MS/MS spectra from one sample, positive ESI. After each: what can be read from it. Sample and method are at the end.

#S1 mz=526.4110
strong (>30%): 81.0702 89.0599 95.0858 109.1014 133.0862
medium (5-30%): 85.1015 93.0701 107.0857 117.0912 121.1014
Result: Main product ions: 95.0858 C7H11+, 81.0702 C6H9+. Likely formula C30H52O6 ([M+NH4]+, ion C30H56NO6+). (p = 0.84). RT = 686 s

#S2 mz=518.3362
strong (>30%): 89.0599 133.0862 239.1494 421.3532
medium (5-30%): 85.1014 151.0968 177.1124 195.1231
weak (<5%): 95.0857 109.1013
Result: Peaks explained: 239.1494 C10H23O6+, 133.0862 C6H13O3+, 89.0599 C4H9O2+. [M+NH4]+ of C23H48O9S; a weak lead is CCCCCCCCCCCCCOCCOCCOCCOCCOCCOS(=O)(=O)O or something close to it. (p = 0.68). RT = 686 s.
Candidates for C23H48O9S [M+NH4]+, with the chance of each: CCCCCCCCCCCCCOCCOCCOCCOCCOCCOS(=O)(=O)O: 68%; something else: 32%

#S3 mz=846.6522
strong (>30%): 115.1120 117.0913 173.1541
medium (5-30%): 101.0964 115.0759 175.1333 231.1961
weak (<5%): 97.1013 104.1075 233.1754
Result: Main product ions: 231.1961 C13H27O3+, 175.1333 C9H19O3+, 173.1541 C10H21O2+, 117.0913 C6H13O2+, 115.1120 C7H15O+, 101.0964 C6H13O+. Likely formula C43H88O14 ([M+NH4]+, ion C43H92NO14+). Class: Organooxygen compounds. (p = 0.83). RT = 686 s.
Candidates for C43H88O14 [M+NH4]+, with the chance of each: CCCCOCC(C)OCC(C)OCC(C)OCC(C)OCC(C)OCC(C)OCC(C)OCC(C)OCC(C)OCC(C)OCC(C)OCC(C)OCC(C)O (in silico): 17%; CCCCOC(C)COC(C)COC(C)COC(C)COC(C)COC(C)COC(C)COC(C)COC(C)COC(C)COC(C)COC(C)COC(C)CO: 9%; something else: 74%

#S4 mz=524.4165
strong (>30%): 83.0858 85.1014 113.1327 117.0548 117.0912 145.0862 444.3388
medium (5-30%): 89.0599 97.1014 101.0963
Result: Main product ions: 145.0862 C7H13O3+, 117.0912 C6H13O2+, 117.0548 C5H9O3+, 113.1327 C8H17+, 85.1014 C6H13+, 83.0858 C6H11+. Likely formula C27H54O8 ([M+NH4]+, ion C27H58NO8+). (p = 0.87). RT = 687 s

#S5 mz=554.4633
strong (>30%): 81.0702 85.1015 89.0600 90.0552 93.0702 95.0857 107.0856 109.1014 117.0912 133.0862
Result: The ion is C29H64NO8+. Class: Organooxygen compounds. This scan alone may not settle the call. (p = 0.96). RT = 687 s

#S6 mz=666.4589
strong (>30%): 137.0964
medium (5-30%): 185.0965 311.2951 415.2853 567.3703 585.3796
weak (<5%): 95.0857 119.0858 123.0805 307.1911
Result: Peaks explained: 585.3796 C35H53O7+, 567.3703 C35H51O6+, 415.2853 C26H39O4+, 311.2951 C20H39O2+, 185.0965 C13H13O+, 137.0964 C9H13O+. Likely formula C37H60O9 ([M+NH4]+, ion C37H64NO9+). (p = 0.82). RT = 688 s

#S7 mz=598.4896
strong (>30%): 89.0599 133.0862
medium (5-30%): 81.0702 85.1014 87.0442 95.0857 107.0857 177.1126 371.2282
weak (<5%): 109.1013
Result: Assigned ions: 371.2282 C16H35O9+, 85.1014 C6H13+, 81.0702 C6H9+. [M+NH4]+ of C31H64O9; a weak lead is CCCCCCCCCCCCCCCOCCOCCOCCOCCOCCOCCOCCOCCO or something close to it. (p = 0.65). RT = 690 s.
Candidates for C31H64O9 [M+NH4]+, with the chance of each: CCCCCCCCCCCCCCCOCCOCCOCCOCCOCCOCCOCCOCCO: 65%; something else: 35%

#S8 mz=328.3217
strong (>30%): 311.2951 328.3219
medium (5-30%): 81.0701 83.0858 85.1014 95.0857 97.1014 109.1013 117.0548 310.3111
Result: Mass differences fit NH3 to 311.2951, H2O to 310.3111. Main product ions: 311.2951 C20H39O2+, 310.3111 C20H40NO+, 109.1013 C8H13+, 95.0857 C7H11+, 85.1014 C6H13+, 81.0701 C6H9+. Likely NAE 18:0, CCCCCCCCCCCCCCCCCC(=O)NCCO or a close isomer (C20H41NO2, [M+H]+). (p = 0.82). RT = 690 s.
Candidates for C20H41NO2 [M+H]+, with the chance of each: NAE 18:0, CCCCCCCCCCCCCCCCCC(=O)NCCO: 82%; something else: 18%

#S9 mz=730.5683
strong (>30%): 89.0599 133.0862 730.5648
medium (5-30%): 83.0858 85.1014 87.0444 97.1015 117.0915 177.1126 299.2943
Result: Assigned ions: 177.1126 C8H17O4+, 133.0862 C6H13O3+, 89.0599 C4H9O2+, 85.1014 C6H13+. [M+NH4]+ of C37H76O12; a weak lead is CCCCCCCCCCCCCCCOCCOCCOCCOCCOCCOCCOCCOCCOCCOCCOCCO or something close to it. (p = 0.52). RT = 691 s.
Candidates for C37H76O12 [M+NH4]+, with the chance of each: CCCCCCCCCCCCCCCOCCOCCOCCOCCOCCOCCOCCOCCOCCOCCOCCO: 41%; something else: 59%

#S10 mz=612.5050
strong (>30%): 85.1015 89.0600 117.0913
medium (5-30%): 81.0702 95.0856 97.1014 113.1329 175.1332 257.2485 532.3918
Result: Fragment formulas: 257.2485 C16H33O2+, 117.0913 C6H13O2+, 85.1015 C6H13+. [M+NH4]+ of C32H66O9; a weak lead is CCCCCCCCCCCCCCCCOCCOCCOCCOCCOCCOCCOCCOCCO or something close to it. Class: Organooxygen compounds. (p = 0.52). RT = 692 s.
Candidates for C32H66O9 [M+NH4]+, with the chance of each: CCCCCCCCCCCCOCC(C)OCC(C)OCC(C)OCC(C)OCCOCCOCCOCCO: 5%; CCCCCCCCCCCCCCCCOCCOCCOCCOCCOCCOCCOCCOCCO: 4%; CCCCCCCCCCCOCC(C)OCC(C)OCC(C)OCC(C)OCC(C)OCCOCCOCCO (in silico): 3%; something else: 88%

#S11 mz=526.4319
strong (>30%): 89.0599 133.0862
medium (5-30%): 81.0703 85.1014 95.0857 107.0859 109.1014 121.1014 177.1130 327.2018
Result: Likely formula C27H56O8 ([M+NH4]+, ion C27H60NO8+). This scan alone may not settle the call. (p = 0.92). RT = 692 s.
Candidates for C27H56O8 [M+NH4]+, with the chance of each: CCCCCCCCCCCCCOCCOCCOCCOCCOCCOCCOCCO: 17%; CCCCCCCCCCCC(C)OCCOCCOCCOCCOCCOCCOCCO (in silico): 9%; something else: 74%

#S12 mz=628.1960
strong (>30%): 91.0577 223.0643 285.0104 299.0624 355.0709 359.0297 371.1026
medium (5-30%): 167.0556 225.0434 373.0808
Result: Reads as siloxane background ion. (p = 0.95). RT = 693 s

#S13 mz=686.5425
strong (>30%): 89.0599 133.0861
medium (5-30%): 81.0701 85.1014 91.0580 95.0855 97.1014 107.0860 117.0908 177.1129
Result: Likely formula C35H72O11 ([M+NH4]+, ion C35H76NO11+). This scan alone may not settle the call. (p = 0.86). RT = 694 s.
Candidates for C35H72O11 [M+NH4]+, with the chance of each: CCCCCCCCCCCCCCCOCCOCCOCCOCCOCCOCCOCCOCCOCCOCCO: 27%; CCCCCCCCCCCCCC(C)OCCOCCOCCOCCOCCOCCOCCOCCOCCOCCO (in silico): 3%; something else: 70%

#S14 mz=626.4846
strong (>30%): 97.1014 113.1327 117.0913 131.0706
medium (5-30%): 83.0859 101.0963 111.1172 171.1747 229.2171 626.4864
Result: Assigned ions: 171.1747 C11H23O+, 131.0706 C6H11O3+, 117.0913 C6H13O2+, 113.1327 C8H17+, 101.0963 C6H13O+, 97.1014 C7H13+. Likely formula C32H64O10 ([M+NH4]+, ion C32H68NO10+). (p = 0.82). RT = 694 s

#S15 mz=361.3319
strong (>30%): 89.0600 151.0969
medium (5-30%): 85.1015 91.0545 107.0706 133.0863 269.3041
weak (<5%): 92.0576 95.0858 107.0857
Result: Main product ions: 151.0969 C6H15O4+, 107.0706 C4H11O3+, 91.0545 C7H7+, 85.1015 C6H13+. Likely 2-[2-(2-pentadecoxyethoxy)ethoxy]ethanol, CCCCCCCCCCCCCCCOCCOCCOCCO or a close isomer (C21H44O4, [M+H]+). (p = 0.72). RT = 694 s.
Candidates for C21H44O4 [M+H]+, with the chance of each: 2-[2-(2-pentadecoxyethoxy)ethoxy]ethanol, CCCCCCCCCCCCCCCOCCOCCOCCO: 72%; something else: 28%

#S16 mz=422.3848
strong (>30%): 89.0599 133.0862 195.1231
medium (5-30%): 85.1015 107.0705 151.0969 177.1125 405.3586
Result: Peaks explained: 195.1231 C8H19O5+, 107.0705 C4H11O3+, 85.1015 C6H13+. [M+NH4]+ of C23H48O5; a weak lead is 2-[2-[2-(2-pentadecoxyethoxy)ethoxy]ethoxy]ethanol, CCCCCCCCCCCCCCCOCCOCCOCCOCCO or something close to it. Class: Organooxygen compounds. (p = 0.51). RT = 695 s.
Candidates for C23H48O5 [M+NH4]+, with the chance of each: 2-[2-[2-(2-pentadecoxyethoxy)ethoxy]ethoxy]ethanol, CCCCCCCCCCCCCCCOCCOCCOCCOCCO: 51%; something else: 49%

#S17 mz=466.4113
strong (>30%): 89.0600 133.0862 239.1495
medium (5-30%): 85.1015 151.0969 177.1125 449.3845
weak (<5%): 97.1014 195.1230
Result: Mass differences fit NH3 to 449.3845. Main product ions: 449.3845 C25H53O6+, 239.1495 C10H23O6+, 195.1230 C8H19O5+, 151.0969 C6H15O4+, 85.1015 C6H13+. [M+NH4]+ of C25H52O6; a weak lead is CCCCCCCCCCCCCCCOCCOCCOCCOCCOCCO or something close to it. (p = 0.54). RT = 695 s.
Candidates for C25H52O6 [M+NH4]+, with the chance of each: CCCCCCCCCCCCCCCOCCOCCOCCOCCOCCO: 54%; something else: 46%

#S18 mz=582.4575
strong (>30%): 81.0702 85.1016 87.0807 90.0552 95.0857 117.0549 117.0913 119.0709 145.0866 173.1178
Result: Tentative composition C30H64NO9+. This scan alone may not settle the call. (p = 0.58). RT = 697 s

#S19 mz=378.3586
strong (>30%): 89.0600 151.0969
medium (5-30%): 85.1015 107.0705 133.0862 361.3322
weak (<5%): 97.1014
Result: Mass differences fit NH3 to 361.3322. Fragment formulas: 151.0969 C6H15O4+, 85.1015 C6H13+. [M+NH4]+ of C21H44O4; a weak lead is 2-[2-(2-pentadecoxyethoxy)ethoxy]ethanol, CCCCCCCCCCCCCCCOCCOCCOCCO or something close to it. (p = 0.66). RT = 698 s.
Candidates for C21H44O4 [M+NH4]+, with the chance of each: 2-[2-(2-pentadecoxyethoxy)ethoxy]ethanol, CCCCCCCCCCCCCCCOCCOCCOCCO: 66%; something else: 34%

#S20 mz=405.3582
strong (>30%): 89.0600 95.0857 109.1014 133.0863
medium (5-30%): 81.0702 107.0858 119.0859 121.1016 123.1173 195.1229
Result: [M+H]+ of C23H48O5; a weak lead is 2-[2-[2-(2-pentadecoxyethoxy)ethoxy]ethoxy]ethanol, CCCCCCCCCCCCCCCOCCOCCOCCOCCO or something close to it. This scan alone may not settle the call. (p = 0.63). RT = 698 s.
Candidates for C23H48O5 [M+H]+, with the chance of each: 2-[2-[2-(2-pentadecoxyethoxy)ethoxy]ethoxy]ethanol, CCCCCCCCCCCCCCCOCCOCCOCCOCCO: 63%; something else: 37%

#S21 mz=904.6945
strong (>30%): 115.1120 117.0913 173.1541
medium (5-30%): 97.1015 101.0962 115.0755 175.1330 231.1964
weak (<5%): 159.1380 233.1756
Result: Fragments: 173.1541 C10H21O2+, 115.1120 C7H15O+. Tentative composition C46H98NO15+. (p = 0.66). RT = 699 s.
Candidates for C46H94O15 [M+NH4]+, with the chance of each: CCCCOCC(C)OCC(C)OCC(C)OCC(C)OCC(C)OCC(C)OCC(C)OCC(C)OCC(C)OCC(C)OCC(C)OCC(C)OCC(C)OCC(C)O: 43%; CCCCOC(C)COC(C)COC(C)COC(C)COC(C)COC(C)COC(C)COC(C)COC(C)COC(C)COC(C)COC(C)COC(C)COC(C)CO: 9%; something else: 48%

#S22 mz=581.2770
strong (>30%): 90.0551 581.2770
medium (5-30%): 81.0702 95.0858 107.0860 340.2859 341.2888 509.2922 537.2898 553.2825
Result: Mass differences fit CO to 553.2825. Likely formula C34H36N4O5 ([M+H]+, ion C34H37N4O5+). This scan alone may not settle the call. (p = 0.73). RT = 700 s.
Candidates for C34H36N4O5 [M+H]+, with the chance of each: C=CC1=C(C)c2cc3nc(c4c5[nH]c(cc6[nH]c(cc1n2)C(C)C6CC)c(C)c5C(=O)OC4=O)C(CCC(=O)OC)C3C: 20%; something else: 80%

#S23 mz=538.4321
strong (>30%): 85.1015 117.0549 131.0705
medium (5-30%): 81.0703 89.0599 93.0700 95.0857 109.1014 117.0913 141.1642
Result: Assigned ions: 131.0705 C6H11O3+, 117.0549 C5H9O3+, 85.1015 C6H13+. [M+NH4]+ of C28H56O8; a weak lead is CCCCCCCCCCCCCCCOCCOCCOCCOCCOCCOCC(=O)OC or something close to it. (p = 0.51). RT = 701 s.
Candidates for C28H56O8 [M+NH4]+, with the chance of each: CCCCCCCCCCCCCCCOCCOCCOCCOCCOCCOCC(=O)OC: 39%; something else: 61%

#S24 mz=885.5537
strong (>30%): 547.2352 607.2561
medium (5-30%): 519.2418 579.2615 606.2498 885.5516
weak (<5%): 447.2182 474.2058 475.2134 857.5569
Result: Main product ions: 857.5569 C54H73N4O5+, 607.2561 C35H35N4O6+, 579.2615 C34H35N4O5+, 547.2352 C33H31N4O4+. Likely formula C55H72N4O6 ([M+H]+, ion C55H73N4O6+). Class: Tetrapyrroles and derivatives. (p = 0.83). RT = 702 s.
Candidates for C55H72N4O6 [M+H]+, with the chance of each: Pheophytin-b, C=Cc1c(C)c2cc3nc(c4c5[nH]c(cc6nc(cc1[nH]2)C(C=O)=C6CC)c(C)c5C(=O)C4C(=O)OC)C(CCC(=O)OCC=C(C)CCCC(C)CCCC(C)CCCC(C)C)C3C: 56%; something else: 44%

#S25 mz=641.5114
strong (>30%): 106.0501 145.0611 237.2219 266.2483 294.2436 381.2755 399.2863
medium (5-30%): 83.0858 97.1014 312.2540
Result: Fragments: 294.2436 C18H32NO2+, 237.2219 C16H29O+, 145.0611 C5H9N2O3+, 106.0501 C3H8NO3+. Likely formula C36H68N2O7 ([M+H]+, ion C36H69N2O7+). (p = 0.98). RT = 703 s.
Candidates for C36H68N2O7 [M+H]+, with the chance of each: CC(C)CCCCCCCCCCCC(=O)OC(CCCCCCCCCCC(C)C)CC(=O)NCC(=O)NC(CO)C(=O)O: 10%; Topostin D (D640), CCCCCCCCCCCCCC(CC(=O)NCC(=O)NC(CO)C(=O)O)OC(=O)CCCCCCCCCCCC(C)C: 8%; something else: 82%

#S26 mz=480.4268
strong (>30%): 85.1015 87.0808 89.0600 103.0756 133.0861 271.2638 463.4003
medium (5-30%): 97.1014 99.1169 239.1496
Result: Mass differences fit NH3 to 463.4003. Main product ions: 103.0756 C5H11O2+, 87.0808 C5H11O+, 85.1015 C6H13+. [M+NH4]+ of C26H54O6; a weak lead is 2-[2-[2-[2-(2-hexadecoxyethoxy)ethoxy]ethoxy]ethoxy]ethanol, CCCCCCCCCCCCCCCCOCCOCCOCCOCCOCCO or something close to it. (p = 0.52). RT = 704 s.
Candidates for C26H54O6 [M+NH4]+, with the chance of each: 2-[2-[2-[2-(2-hexadecoxyethoxy)ethoxy]ethoxy]ethoxy]ethanol, CCCCCCCCCCCCCCCCOCCOCCOCCOCCOCCO: 34%; something else: 66%

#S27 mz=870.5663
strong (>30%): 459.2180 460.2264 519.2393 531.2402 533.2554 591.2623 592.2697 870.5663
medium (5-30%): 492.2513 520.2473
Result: No confident match or formula. RT = 705 s

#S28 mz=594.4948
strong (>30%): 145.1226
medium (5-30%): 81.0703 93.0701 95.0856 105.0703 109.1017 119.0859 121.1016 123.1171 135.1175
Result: Tentative composition C32H68NO8+. This ion alone may not settle the call. (p = 0.74). RT = 705 s

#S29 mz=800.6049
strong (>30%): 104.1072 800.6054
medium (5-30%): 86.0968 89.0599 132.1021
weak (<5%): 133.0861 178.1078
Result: Main product ions: 132.1021 C6H14NO2+, 104.1072 C5H14NO+, 86.0968 C5H12N+. Tentative composition C48H82NO8+. RT = 705 s

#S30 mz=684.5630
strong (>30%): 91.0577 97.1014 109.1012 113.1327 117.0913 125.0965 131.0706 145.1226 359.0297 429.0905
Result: By mass alone: 145.1226 C8H17O2+, 131.0706 C6H11O3+, 125.0965 C8H13O+, 117.0913 C6H13O2+, 113.1327 C8H17+. RT = 705 s

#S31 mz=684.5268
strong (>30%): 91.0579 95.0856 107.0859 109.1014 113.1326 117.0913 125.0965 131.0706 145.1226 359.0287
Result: Tentative composition C35H74NO11+. This spectrum alone may not be enough to confirm it. (p = 0.53). RT = 706 s.
Candidates for C35H70O11 [M+NH4]+, with the chance of each: C=CCOCCOCCOCCOCCOCCOCCOCCOCCOCCOCCOCCCCCCCCCCCC: 20%; something else: 80%

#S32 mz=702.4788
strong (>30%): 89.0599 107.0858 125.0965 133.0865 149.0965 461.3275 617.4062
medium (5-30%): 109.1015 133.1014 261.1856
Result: Main product ions: 617.4062 C36H57O8+, 261.1856 C17H25O2+, 149.0965 C10H13O+, 133.1014 C10H13+, 125.0965 C8H13O+, 107.0858 C8H11+. [M+NH4]+ of C37H64O11; a weak lead is CCC1(C2OC(C3OC(O)(CO)C(C)CC3C)CC2C)CCC(C2(C)CCC3(CC(OC)C(C)C(C(C)C(OC)C(C)C(=O)O)O3)O2)O1 or something close to it. Class: Fatty Acyls. (p = 0.52). RT = 706 s

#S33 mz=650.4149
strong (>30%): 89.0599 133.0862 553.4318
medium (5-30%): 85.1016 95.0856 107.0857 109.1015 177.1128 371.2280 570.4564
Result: Assigned ions: 553.4318 C29H61O9+, 371.2280 C16H35O9+, 133.0862 C6H13O3+, 89.0599 C4H9O2+. [M+NH4]+ of C29H60O12S; a weak lead is CCCCCCCCCCCCCOCCOCCOCCOCCOCCOCCOCCOCCOS(=O)(=O)O or something close to it. (p = 0.51). RT = 707 s.
Candidates for C29H60O12S [M+NH4]+, with the chance of each: CCCCCCCCCCCCCOCCOCCOCCOCCOCCOCCOCCOCCOS(=O)(=O)O: 40%; something else: 60%

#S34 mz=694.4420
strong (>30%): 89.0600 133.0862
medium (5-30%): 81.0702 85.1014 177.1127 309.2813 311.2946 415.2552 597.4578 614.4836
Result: Likely formula C31H64O13S ([M+NH4]+, ion C31H68NO13S+). (p = 0.75). RT = 708 s.
Candidates for C31H64O13S [M+NH4]+, with the chance of each: CCCCCCCCCCCCCOCCOCCOCCOCCOCCOCCOCCOCCOCCOS(=O)(=O)O: 35%; something else: 65%

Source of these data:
Source given for the study: environmental samples
MS platform: Q Exactive
Study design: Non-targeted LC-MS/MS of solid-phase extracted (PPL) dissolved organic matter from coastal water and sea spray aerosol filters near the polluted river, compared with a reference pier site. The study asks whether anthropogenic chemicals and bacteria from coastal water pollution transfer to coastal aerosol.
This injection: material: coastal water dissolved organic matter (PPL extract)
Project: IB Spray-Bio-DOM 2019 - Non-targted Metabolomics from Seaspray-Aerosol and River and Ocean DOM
Tags: Sea Spray, Aerosol, DOM, Xenobiotics, Non-Targetd Metabolomics
